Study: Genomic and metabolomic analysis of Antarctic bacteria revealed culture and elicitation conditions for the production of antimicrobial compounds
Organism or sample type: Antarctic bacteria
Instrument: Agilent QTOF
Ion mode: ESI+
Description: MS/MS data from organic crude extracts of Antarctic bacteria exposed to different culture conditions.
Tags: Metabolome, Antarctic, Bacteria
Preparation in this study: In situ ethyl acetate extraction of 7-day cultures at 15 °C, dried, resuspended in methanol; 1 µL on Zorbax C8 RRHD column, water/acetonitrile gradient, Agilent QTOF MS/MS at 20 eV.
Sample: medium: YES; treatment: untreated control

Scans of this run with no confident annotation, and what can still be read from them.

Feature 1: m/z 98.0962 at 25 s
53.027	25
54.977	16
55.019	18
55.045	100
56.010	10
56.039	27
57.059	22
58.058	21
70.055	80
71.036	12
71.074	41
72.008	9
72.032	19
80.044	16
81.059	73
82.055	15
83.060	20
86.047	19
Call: The ion is C6H12N+. This scan alone may not settle the call.

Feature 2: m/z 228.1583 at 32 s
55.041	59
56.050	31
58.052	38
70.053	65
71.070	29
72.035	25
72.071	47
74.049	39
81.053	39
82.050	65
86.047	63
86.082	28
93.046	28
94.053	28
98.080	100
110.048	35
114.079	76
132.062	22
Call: Tentative composition C12H22NO3+. This scan alone may not settle the call. Much of the strong signal is not assigned to this ion.

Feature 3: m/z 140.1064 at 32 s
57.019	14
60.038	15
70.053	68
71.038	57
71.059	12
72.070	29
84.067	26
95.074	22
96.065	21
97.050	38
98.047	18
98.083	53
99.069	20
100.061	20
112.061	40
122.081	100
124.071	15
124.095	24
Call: Tentative composition C8H14NO+.

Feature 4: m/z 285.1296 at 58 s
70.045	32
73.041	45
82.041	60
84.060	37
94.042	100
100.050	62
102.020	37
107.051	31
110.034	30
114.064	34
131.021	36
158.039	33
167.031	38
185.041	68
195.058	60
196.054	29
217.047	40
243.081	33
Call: Mass differences fit C3H6 to 243.081. Fragments with one fitting formula: 73.041 C2H5N2O+.

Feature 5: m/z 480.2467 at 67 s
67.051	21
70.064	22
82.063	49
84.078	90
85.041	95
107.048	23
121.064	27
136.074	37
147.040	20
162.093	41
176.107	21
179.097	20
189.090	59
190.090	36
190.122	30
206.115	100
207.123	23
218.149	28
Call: Fragments with one fitting formula: 85.041 C3H5N2O+, 70.064 C4H8N+. Commonly read as 70.064 (proline immonium), though other structures fit.

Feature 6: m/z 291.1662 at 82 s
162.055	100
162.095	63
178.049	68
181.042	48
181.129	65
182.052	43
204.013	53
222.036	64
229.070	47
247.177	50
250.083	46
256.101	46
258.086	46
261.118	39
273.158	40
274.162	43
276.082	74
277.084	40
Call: Tentative composition C14H24N2NaO3+. Another ion of the same compound would help confirm this.

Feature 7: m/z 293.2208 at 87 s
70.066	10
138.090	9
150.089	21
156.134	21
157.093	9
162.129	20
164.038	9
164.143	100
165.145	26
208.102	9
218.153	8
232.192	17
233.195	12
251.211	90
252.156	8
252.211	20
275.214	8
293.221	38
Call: Mass differences fit C2H2O to 251.211. Tentative formulas, best first: C17H29N2O2+ 0.77. If right, neutral C17H28N2O2, [M+H]+. If C17H29N2O2+: main product ions: 251.211 C15H27N2O+, 218.153 C14H20NO+, 164.143 C11H18N+, 162.129 C11H16N+, 138.090 C8H12NO+, 70.066 C4H8N+.

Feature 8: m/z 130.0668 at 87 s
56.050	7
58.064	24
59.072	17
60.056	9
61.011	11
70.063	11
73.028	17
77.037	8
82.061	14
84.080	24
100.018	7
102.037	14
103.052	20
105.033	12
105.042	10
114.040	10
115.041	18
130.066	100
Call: Fragments with one fitting formula: 84.080 C5H10N+, 58.064 C3H8N+, 56.050 C3H6N+. Commonly read as 84.080 (lysine or pipecolate immonium), though other structures fit.

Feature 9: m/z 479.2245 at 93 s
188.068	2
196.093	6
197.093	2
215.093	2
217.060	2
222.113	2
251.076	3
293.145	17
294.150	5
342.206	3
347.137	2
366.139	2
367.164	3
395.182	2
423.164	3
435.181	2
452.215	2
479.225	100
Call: Mass differences fit HCN to 452.215, C4H8 to 423.164.

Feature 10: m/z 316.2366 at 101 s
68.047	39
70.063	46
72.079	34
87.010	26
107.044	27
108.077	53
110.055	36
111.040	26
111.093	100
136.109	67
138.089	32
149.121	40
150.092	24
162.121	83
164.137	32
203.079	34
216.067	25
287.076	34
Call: Fragments with one fitting formula: 111.093 C6H11N2+, 72.079 C4H10N+.

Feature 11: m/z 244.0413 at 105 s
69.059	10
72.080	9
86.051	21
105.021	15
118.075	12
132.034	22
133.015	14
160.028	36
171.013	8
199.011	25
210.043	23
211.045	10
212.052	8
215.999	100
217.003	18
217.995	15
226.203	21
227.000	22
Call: Not annotated.

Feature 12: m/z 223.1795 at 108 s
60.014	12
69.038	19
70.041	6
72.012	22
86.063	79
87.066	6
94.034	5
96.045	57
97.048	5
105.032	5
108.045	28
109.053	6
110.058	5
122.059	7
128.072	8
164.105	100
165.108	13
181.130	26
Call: Tentative composition C13H23N2O+. This scan alone may not settle the call. Much of the strong signal is not assigned to this ion.

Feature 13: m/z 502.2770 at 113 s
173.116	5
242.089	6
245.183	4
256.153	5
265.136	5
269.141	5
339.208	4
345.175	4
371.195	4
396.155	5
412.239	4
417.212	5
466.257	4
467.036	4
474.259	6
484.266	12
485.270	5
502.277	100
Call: Mass differences fit H2O to 484.266, 2 H2O to 466.257.

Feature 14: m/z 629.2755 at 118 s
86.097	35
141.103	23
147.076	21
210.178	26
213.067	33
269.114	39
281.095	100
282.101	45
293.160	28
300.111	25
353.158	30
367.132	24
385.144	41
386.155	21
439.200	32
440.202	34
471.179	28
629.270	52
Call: Fragments with one fitting formula: 141.103 C7H13N2O+, 86.097 C5H12N+. Commonly read as 86.097 (leucine or isoleucine immonium), though other structures fit. Tentative formulas, best first: C31H41N4O10+ 0.12.

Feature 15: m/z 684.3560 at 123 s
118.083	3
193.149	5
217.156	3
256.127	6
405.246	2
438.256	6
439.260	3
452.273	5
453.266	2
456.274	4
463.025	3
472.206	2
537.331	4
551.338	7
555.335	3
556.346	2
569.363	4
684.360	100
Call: Unassigned.

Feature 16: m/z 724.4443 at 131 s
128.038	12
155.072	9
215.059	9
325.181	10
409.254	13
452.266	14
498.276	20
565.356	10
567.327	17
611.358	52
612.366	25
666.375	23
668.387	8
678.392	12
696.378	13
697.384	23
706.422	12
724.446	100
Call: Mass differences fit C4H8 to 668.387.

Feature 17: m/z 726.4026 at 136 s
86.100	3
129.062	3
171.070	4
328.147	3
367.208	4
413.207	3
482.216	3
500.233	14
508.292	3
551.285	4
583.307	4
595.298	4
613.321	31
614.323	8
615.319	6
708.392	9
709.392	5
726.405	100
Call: Mass differences fit H2O to 708.392.

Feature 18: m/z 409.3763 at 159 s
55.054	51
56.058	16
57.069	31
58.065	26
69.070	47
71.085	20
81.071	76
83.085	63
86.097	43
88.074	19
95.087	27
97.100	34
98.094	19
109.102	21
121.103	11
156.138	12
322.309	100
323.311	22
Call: Fragments with one fitting formula: 109.102 C8H13+, 97.100 C7H13+, 95.087 C7H11+, 86.097 C5H12N+, 83.085 C6H11+, 81.071 C6H9+, 71.085 C5H11+, 69.070 C5H9+, 58.065 C3H8N+, 57.069 C4H9+, 55.054 C4H7+. Commonly read as 86.097 (leucine or isoleucine immonium), though other structures fit. Tentative formulas, best first: C25H49N2O2+ 0.31.

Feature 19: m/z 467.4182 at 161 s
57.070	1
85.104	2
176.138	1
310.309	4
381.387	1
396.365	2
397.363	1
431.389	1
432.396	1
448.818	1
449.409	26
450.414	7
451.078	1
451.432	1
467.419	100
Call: Tentative composition C28H55N2O3+.
Peak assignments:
  57.070: C4H9+
  310.309: C20H40NO+ (C8H15NO2 lost)
  396.365: C28H46N+ (H9NO3 lost)
  397.363: C25H49O3+ (C3H6N2 lost)
  449.409: C28H53N2O2+ (H2O lost)
  467.419: C28H55N2O3+ precursor

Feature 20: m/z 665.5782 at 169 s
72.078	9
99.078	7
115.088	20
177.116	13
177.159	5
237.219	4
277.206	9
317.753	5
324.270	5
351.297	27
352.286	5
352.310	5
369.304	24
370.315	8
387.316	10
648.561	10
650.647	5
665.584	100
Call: Tentative composition C40H77N2O5+.

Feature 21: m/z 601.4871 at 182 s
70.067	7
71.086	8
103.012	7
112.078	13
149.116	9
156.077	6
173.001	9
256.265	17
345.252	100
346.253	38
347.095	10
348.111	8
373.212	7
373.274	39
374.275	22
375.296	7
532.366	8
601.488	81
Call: Fragments with one fitting formula: 149.116 C7H17O3+, 71.086 C5H11+.

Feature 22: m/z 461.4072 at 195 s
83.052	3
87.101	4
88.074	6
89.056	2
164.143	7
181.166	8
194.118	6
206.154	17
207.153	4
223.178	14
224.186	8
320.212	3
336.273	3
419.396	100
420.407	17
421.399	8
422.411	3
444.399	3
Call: Mass differences fit C2H2O to 419.396. Fragments with one fitting formula: 164.143 C11H18N+. Tentative formulas, best first: C29H53N2O2+ 0.43.

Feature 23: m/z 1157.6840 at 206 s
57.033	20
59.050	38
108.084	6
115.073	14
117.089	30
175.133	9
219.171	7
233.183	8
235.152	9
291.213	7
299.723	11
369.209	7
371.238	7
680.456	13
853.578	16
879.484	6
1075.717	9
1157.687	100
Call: Fragments with one fitting formula: 59.050 C3H7O+, 57.033 C3H5O+.

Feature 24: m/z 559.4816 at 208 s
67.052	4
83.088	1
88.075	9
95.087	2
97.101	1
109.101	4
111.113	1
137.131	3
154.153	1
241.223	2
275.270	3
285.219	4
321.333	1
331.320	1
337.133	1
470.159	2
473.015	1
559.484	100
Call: Fragments with one fitting formula: 109.101 C8H13+, 97.101 C7H13+, 95.087 C7H11+, 88.075 C4H10NO+. Tentative formulas, best first: C35H63N2O3+ 0.34.

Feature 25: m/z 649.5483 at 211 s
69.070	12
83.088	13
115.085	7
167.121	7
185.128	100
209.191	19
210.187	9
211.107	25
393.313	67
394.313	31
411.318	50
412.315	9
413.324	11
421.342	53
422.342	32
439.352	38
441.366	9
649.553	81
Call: Tentative composition C39H73N2O5+.
Peak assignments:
  69.070: C5H9+
  185.128: C9H17N2O2+
  209.191: C14H25O+
  211.107: C10H15N2O3+
  393.313: C23H41N2O3+
  411.318: C23H43N2O4+
  421.342: C25H45N2O3+
  439.352: C25H47N2O4+
  441.366: C25H49N2O4+
  649.553: C39H73N2O5+ precursor
